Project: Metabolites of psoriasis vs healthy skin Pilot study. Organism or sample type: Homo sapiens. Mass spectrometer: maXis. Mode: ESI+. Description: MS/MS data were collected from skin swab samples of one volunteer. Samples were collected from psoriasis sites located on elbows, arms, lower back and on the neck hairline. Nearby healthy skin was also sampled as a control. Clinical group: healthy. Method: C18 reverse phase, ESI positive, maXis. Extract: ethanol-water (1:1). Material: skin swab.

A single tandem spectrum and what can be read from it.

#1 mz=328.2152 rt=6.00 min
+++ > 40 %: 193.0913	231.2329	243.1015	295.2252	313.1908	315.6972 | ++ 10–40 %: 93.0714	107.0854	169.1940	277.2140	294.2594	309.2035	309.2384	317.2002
By mass alone: 107.0854 C8H11+. Formula: undetermined. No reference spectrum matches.
